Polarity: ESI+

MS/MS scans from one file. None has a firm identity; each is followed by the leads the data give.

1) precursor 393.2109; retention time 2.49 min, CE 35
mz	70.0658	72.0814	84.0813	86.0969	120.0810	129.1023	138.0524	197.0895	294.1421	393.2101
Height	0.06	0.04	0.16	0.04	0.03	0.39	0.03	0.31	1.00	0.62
ann	C4H8N+	-	C5H10N+	-	-	C6H13N2O+	-	C7H14N2NaO3+	C12H21N3NaO4+	C17H30N4NaO5+ precursor
Identity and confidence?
Likely formula C17H30N4O5 ([M+Na]+, ion C17H30N4NaO5+).
Ranked candidates for C17H30N4O5 [M+Na]+: CC(C)C(N)C(=O)NCC(=O)N1CCCC1C(=O)NC(C(=O)O)C(C)C (in silico): 17% | none of these: 83%

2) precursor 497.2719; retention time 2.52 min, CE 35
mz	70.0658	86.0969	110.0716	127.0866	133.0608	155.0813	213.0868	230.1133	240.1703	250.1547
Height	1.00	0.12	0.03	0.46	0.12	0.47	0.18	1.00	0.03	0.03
ann	C4H8N+	C5H12N+	-	C6H11N2O+	C4H9N2O3+	C7H11N2O2+	C9H13N2O4+	C9H16N3O4+	-	-
What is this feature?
[M+H]+ of C22H36N6O7; a weak lead is CCC(C)C(NC(=O)C1CCCN1C(=O)CN)C(=O)N1CCCC1C(=O)NC(CC(N)=O)C(=O)O or something close to it.
Ranked candidates for C22H36N6O7 [M+H]+: CCC(C)C(NC(=O)C1CCCN1C(=O)CN)C(=O)N1CCCC1C(=O)NC(CC(N)=O)C(=O)O: 20% | CC(C)CC(NC(=O)C1CCCN1C(=O)CN)C(=O)N1CCCC1C(=O)NC(CC(N)=O)C(=O)O (in silico): 6% | none of these: 74%

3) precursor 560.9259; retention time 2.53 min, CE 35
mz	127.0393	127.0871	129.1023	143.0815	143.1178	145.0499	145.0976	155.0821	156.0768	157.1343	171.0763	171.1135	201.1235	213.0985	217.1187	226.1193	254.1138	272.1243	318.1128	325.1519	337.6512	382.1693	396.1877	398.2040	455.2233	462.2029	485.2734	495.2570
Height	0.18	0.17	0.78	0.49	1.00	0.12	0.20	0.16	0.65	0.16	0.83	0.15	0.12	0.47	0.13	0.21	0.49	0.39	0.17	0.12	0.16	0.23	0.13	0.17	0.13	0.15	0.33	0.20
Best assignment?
Fragments with one fitting formula: 171.1135 C8H15N2O2+, 171.0763 C7H11N2O3+, 156.0768 C6H10N3O2+, 155.0821 C7H11N2O2+, 145.0976 C6H13N2O2+, 145.0499 C6H9O4+, 143.1178 C7H15N2O+, 143.0815 C6H11N2O2+, 129.1023 C6H13N2O+, 127.0871 C6H11N2O+, 127.0393 C6H7O3+.

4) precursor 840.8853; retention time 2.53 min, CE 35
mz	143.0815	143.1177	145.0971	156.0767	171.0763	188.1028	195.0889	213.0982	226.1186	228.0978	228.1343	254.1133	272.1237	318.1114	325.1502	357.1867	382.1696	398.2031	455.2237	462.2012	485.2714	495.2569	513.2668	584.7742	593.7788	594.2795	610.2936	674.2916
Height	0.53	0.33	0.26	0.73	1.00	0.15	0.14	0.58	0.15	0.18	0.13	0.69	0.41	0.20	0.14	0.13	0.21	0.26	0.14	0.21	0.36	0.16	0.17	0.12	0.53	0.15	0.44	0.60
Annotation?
Fragments with one fitting formula: 171.0763 C7H11N2O3+, 156.0767 C6H10N3O2+, 145.0971 C6H13N2O2+, 143.1177 C7H15N2O+, 143.0815 C6H11N2O2+.

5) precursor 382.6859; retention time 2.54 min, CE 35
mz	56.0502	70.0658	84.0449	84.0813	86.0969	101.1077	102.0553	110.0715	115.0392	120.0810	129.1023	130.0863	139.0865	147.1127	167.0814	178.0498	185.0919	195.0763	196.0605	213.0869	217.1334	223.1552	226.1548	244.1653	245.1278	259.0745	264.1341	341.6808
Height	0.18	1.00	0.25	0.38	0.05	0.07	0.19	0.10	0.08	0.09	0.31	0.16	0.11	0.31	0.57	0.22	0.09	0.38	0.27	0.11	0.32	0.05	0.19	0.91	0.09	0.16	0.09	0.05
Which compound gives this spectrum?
Fragments with one fitting formula: 167.0814 C8H11N2O2+, 147.1127 C6H15N2O2+, 139.0865 C7H11N2O+, 130.0863 C6H12NO2+, 129.1023 C6H13N2O+, 120.0810 C8H10N+, 115.0392 C5H7O3+, 110.0715 C5H8N3+, 102.0553 C4H8NO2+, 101.1077 C5H13N2+, 84.0813 C5H10N+, 84.0449 C4H6NO+.

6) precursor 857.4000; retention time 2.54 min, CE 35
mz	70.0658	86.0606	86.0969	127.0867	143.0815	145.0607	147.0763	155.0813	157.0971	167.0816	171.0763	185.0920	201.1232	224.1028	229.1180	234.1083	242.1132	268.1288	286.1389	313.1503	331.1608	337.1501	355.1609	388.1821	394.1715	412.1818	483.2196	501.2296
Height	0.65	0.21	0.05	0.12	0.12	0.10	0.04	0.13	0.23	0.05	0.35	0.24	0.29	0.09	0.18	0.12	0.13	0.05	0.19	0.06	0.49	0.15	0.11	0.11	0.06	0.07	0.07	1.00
ann	C4H8N+	C4H8NO+	C5H12N+	C6H11N2O+	C6H11N2O2+	C5H9N2O3+	C5H11N2O3+	C7H11N2O2+	C7H13N2O2+	C8H11N2O2+	C7H11N2O3+	C8H13N2O3+	C9H17N2O3+	C10H14N3O3+	C10H17N2O4+	C8H16N3O5+	C10H16N3O4+	C12H18N3O4+	C10H18N6O4+•	-	-	-	-	-	-	-	-	-
What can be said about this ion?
Likely formula C35H56N10O15 ([M+H]+, ion C35H57N10O15+).

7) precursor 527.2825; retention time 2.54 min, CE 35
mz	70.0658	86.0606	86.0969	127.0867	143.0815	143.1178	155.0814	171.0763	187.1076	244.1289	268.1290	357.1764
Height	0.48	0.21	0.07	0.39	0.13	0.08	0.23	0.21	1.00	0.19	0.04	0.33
ann	C4H8N+	C4H8NO+	C5H12N+	C6H11N2O+	C6H11N2O2+	C7H15N2O+	C7H11N2O2+	C7H11N2O3+	C8H15N2O3+	C10H18N3O4+	-	C15H25N4O6+
Best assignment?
Likely formula C23H38N6O8 ([M+H]+, ion C23H39N6O8+).

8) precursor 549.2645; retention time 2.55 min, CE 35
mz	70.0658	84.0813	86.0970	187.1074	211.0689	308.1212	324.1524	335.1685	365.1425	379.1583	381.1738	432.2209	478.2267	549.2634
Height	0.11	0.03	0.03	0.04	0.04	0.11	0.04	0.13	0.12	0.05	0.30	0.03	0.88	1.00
ann	C4H8N+	-	-	C8H15N2O3+	C7H12N2NaO4+	-	C10H22N5O7+	-	C11H21N6O8+	-	-	-	C20H33N5NaO7+	C23H38N6NaO8+ precursor
Which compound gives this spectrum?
Likely formula C23H38N6O8 ([M+Na]+, ion C23H38N6NaO8+). Another ion of the same compound would help confirm this.

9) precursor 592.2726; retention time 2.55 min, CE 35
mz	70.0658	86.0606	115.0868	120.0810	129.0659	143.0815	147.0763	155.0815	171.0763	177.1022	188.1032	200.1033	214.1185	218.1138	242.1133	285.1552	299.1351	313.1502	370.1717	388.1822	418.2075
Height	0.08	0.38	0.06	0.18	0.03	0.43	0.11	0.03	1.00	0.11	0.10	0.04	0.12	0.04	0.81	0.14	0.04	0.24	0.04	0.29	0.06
ann	C4H8N+	C4H8NO+	C5H11N2O+	C8H10N+	-	C6H11N2O2+	C5H11N2O3+	-	C7H11N2O3+	C10H13N2O+	C7H14N3O3+	C8H14N3O3+	C9H16N3O3+	C8H16N3O4+	C10H16N3O4+	-	C12H19N4O5+	-	C15H24N5O6+	C15H26N5O7+	C19H32NO9+
Which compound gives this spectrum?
Likely formula C26H37N7O9 ([M+H]+, ion C26H38N7O9+).
Ranked candidates for C26H37N7O9 [M+H]+: CC(NC(=O)CNC(=O)C1CC(O)CN1C(=O)C(Cc1ccccc1)NC(=O)CN)C(=O)NC(C)C(=O)NCC(=O)O (in silico): 15% | none of these: 85%

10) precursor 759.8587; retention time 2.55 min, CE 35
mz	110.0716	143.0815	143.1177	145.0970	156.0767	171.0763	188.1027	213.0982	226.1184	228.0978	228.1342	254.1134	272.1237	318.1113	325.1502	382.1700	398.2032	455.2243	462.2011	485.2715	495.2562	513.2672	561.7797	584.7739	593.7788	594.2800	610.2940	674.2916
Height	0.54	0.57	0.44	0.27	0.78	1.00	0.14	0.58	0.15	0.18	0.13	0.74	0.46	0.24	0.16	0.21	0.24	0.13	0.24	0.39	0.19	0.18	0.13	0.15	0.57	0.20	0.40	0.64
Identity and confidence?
Fragments with one fitting formula: 171.0763 C7H11N2O3+, 156.0767 C6H10N3O2+, 145.0970 C6H13N2O2+, 143.1177 C7H15N2O+, 143.0815 C6H11N2O2+, 110.0716 C5H8N3+.

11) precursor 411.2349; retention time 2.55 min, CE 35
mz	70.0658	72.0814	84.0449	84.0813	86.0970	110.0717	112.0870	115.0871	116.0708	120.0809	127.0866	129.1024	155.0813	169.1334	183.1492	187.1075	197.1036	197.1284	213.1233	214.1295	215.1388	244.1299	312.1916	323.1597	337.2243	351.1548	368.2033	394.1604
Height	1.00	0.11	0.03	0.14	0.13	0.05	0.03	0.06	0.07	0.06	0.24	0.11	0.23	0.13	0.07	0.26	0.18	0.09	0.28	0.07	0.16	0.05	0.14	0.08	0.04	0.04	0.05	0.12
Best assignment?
Fragments with one fitting formula: 169.1334 C9H17N2O+, 155.0813 C7H11N2O2+, 129.1024 C6H13N2O+, 127.0866 C6H11N2O+, 120.0809 C8H10N+, 116.0708 C5H10NO2+, 115.0871 C5H11N2O+, 110.0717 C5H8N3+, 86.0970 C5H12N+, 84.0813 C5H10N+.

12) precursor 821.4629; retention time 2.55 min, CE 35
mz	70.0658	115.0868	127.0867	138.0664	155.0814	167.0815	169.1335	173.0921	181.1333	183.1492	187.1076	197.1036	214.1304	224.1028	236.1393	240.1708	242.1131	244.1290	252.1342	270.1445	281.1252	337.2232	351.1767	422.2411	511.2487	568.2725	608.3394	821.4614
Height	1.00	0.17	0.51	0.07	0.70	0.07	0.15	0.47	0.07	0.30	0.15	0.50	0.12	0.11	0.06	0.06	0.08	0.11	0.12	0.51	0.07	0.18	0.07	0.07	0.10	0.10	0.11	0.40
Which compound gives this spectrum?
Fragments with one fitting formula: 173.0921 C7H13N2O3+, 169.1335 C9H17N2O+, 167.0815 C8H11N2O2+, 155.0814 C7H11N2O2+, 138.0664 C6H8N3O+, 127.0867 C6H11N2O+, 115.0868 C5H11N2O+.

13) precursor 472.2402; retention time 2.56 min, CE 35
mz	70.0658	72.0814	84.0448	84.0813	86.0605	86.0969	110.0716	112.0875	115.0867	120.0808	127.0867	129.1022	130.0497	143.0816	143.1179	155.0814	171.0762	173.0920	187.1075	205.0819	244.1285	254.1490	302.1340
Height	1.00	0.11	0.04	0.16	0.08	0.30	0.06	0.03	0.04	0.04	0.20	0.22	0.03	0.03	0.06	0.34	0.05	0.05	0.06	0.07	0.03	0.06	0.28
ann	C4H8N+	C4H10N+	C4H6NO+	C5H10N+	C4H8NO+	C5H12N+	C5H8N3+	-	C5H11N2O+	-	C6H11N2O+	C6H13N2O+	-	-	C7H15N2O+	C7H11N2O2+	C7H11N2O3+	C7H13N2O3+	C8H15N2O3+	C7H13N2O5+	-	-	-
Annotation?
Likely formula C20H33N5O8 ([M+H]+, ion C20H34N5O8+).

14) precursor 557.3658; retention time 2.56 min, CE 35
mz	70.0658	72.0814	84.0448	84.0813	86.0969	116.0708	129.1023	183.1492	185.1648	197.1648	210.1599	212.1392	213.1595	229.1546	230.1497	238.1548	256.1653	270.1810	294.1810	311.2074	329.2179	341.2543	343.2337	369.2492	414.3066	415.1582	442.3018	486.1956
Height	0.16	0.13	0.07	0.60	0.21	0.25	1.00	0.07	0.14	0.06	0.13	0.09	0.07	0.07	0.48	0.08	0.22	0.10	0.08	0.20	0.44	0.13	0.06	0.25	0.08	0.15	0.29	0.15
ann	C4H8N+	C4H10N+	C4H6NO+	C5H10N+	C5H12N+	C5H10NO2+	C6H13N2O+	C10H19N2O+	C10H21N2O+	C11H21N2O+	C11H20N3O+	C10H18N3O2+	C11H21N2O2+	C11H21N2O3+	C10H20N3O3+	C12H20N3O2+	C12H22N3O3+	C13H24N3O3+	C15H24N3O3+	-	C15H29N4O4+	C17H33N4O3+	C16H31N4O4+	C18H33N4O4+	-	-	C21H40N5O5+	-
Annotation?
[M+H]+ of C26H48N6O7; a weak lead is CCC(C)C(NC(=O)C(NC(=O)C(CCCCN)NC(=O)C(N)C(C)O)C(C)C)C(=O)N1CCCC1C(=O)O or something close to it.
Ranked candidates for C26H48N6O7 [M+H]+: CCC(C)C(NC(=O)C(NC(=O)C(CCCCN)NC(=O)C(N)C(C)O)C(C)C)C(=O)N1CCCC1C(=O)O: 14% | none of these: 86%

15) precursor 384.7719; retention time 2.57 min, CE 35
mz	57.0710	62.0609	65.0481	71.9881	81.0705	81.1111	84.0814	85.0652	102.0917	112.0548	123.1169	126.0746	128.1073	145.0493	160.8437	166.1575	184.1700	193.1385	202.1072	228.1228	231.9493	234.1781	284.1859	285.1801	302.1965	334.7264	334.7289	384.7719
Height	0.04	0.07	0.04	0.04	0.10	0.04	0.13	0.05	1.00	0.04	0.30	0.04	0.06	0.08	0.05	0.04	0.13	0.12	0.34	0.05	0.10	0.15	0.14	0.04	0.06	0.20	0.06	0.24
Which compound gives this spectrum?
Fragments with one fitting formula: 128.1073 C7H14NO+, 123.1169 C9H15+, 102.0917 C5H12NO+, 85.0652 C5H9O+.

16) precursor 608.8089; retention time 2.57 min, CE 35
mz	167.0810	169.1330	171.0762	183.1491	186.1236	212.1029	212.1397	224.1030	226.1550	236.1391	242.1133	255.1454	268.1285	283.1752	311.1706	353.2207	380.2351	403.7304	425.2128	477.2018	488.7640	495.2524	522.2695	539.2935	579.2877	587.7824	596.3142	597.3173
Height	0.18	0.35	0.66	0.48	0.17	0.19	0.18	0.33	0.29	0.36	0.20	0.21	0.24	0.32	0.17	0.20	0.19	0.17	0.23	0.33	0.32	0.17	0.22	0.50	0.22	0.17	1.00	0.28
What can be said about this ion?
Fragments with one fitting formula: 171.0762 C7H11N2O3+.

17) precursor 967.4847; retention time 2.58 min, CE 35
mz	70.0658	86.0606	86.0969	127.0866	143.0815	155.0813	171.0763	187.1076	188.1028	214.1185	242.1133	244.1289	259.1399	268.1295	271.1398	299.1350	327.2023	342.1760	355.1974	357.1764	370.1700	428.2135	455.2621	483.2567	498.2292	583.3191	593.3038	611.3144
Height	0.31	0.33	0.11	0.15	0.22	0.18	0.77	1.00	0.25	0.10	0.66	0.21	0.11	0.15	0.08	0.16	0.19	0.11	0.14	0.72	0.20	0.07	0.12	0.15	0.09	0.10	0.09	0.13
ann	C4H8N+	C4H8NO+	C5H12N+	C6H11N2O+	C6H11N2O2+	C7H11N2O2+	C7H11N2O3+	C8H15N2O3+	C7H14N3O3+	C9H16N3O3+	C10H16N3O4+	C10H18N3O4+	C10H19N4O4+	C12H18N3O4+	-	-	-	C13H28NO9+	-	-	-	-	-	-	-	-	-	-
Which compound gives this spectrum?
Likely formula C41H66N12O15 ([M+H]+, ion C41H67N12O15+).

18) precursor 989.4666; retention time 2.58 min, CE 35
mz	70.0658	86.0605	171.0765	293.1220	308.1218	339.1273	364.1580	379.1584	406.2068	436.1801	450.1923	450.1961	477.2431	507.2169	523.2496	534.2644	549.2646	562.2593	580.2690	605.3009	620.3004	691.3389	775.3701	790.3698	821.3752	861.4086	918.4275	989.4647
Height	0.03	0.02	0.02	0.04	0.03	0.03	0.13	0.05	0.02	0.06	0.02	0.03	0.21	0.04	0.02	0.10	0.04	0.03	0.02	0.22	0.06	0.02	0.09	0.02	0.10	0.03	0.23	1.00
ann	C4H8N+	C4H8NO+	C7H11N2O3+	-	-	-	-	-	-	-	-	-	-	-	-	-	-	-	-	-	-	-	-	-	-	-	-	C41H66N12NaO15+ precursor
What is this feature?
Best ion formula, uncertain: C41H66N12NaO15+. Another ion of the same compound would help confirm this.

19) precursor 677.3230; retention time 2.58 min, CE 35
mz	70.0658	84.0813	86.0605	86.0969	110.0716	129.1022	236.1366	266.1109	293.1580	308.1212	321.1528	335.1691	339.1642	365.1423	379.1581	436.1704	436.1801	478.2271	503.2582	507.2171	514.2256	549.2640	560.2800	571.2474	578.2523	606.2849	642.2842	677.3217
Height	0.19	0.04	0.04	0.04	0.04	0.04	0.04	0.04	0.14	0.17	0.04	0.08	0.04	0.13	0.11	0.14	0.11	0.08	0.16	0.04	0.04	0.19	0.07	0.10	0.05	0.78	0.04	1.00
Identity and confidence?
Fragments with one fitting formula: 129.1022 C6H13N2O+, 110.0716 C5H8N3+, 84.0813 C5H10N+.
